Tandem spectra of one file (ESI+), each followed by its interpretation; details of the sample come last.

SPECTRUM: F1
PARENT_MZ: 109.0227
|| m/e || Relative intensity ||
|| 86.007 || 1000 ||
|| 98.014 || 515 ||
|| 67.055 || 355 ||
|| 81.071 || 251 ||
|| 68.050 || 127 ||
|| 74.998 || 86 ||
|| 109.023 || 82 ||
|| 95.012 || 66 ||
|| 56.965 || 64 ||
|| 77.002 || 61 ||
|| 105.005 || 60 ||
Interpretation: No annotation. It comes off at 7.6 min.

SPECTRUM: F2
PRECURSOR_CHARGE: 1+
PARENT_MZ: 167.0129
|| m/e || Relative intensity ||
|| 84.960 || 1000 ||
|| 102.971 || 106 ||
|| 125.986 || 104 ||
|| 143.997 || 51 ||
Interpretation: Probably not a sample metabolite as such: calcium adduct ion, CaC5H7N2O2+. It comes off at 7.6 min.

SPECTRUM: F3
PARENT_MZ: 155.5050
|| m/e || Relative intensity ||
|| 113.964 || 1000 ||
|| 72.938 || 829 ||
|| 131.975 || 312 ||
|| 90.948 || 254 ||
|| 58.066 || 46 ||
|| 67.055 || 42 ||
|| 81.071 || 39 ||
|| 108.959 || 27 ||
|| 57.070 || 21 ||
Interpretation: Likely inorganic or metal-containing ion. It comes off at 7.5 min.

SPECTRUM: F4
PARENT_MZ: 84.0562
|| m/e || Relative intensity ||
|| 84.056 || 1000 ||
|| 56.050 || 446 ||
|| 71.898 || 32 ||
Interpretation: Ion formula probably C3H6N3+. This scan alone may not settle the call. It comes off at 7.6 min.

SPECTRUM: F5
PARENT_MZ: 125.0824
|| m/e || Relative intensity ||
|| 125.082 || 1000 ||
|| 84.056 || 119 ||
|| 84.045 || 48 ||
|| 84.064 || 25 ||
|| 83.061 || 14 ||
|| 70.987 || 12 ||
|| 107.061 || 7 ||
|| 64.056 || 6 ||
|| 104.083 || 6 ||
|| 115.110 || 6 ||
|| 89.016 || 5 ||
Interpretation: Fragments with one fitting formula: 84.045 C4H6NO+, 83.061 C4H7N2+. Often a marker: 84.045 (glutamate or glutamine fragment); isomers are possible. It comes off at 7.6 min.

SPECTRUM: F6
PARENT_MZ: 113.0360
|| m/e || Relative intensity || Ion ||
|| 113.035 || 1000 || precursor ||
|| 70.029 || 427 || C3H4NO+ loss of HNCO ||
|| 69.034 || 275 ||  ||
|| 96.008 || 247 || C4H2NO2+ loss of NH3 ||
|| 86.061 || 65 ||  ||
|| 95.061 || 23 ||  ||
|| 68.050 || 22 ||  ||
|| 90.001 || 22 ||  ||
|| 95.024 || 18 || C4H3N2O+ loss of H2O ||
|| 55.968 || 12 ||  ||
|| 58.066 || 11 ||  ||
|| 55.979 || 9 ||  ||
Interpretation: Tentatively Uracil, O=c1cc[nH]c(=O)[nH]1 (C4H4N2O2, [M+H]+). It comes off at 7.6 min.
Candidates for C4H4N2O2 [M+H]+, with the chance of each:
Uracil, O=c1cc[nH]c(=O)[nH]1 (52%)
other (48%)

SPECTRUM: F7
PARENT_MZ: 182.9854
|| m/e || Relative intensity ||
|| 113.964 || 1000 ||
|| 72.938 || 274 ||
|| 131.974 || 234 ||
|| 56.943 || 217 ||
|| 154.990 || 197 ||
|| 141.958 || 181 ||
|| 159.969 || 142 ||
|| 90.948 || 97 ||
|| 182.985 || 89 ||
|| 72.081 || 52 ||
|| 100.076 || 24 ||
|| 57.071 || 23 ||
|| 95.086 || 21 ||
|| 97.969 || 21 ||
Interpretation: Likely inorganic or metal-containing ion. It comes off at 7.6 min.

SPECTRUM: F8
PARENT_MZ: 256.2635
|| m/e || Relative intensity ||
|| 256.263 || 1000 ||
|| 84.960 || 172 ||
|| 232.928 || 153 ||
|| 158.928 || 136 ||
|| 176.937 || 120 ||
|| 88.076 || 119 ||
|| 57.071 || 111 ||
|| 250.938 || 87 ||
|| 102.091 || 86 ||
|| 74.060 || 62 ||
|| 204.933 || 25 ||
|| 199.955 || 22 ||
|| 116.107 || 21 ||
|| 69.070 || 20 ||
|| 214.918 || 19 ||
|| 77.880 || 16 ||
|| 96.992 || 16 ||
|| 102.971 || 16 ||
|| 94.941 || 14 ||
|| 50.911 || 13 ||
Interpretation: The ion is C16H34NO+. It comes off at 7.7 min.

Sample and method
Mass spectrometer: Q Exactive Plus
Study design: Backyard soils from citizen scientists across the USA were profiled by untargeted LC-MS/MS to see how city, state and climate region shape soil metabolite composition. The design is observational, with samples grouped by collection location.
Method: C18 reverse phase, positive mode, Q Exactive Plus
Run type: blank
Dataset: Universtiy of Oklahoma USA soils 2019
Repository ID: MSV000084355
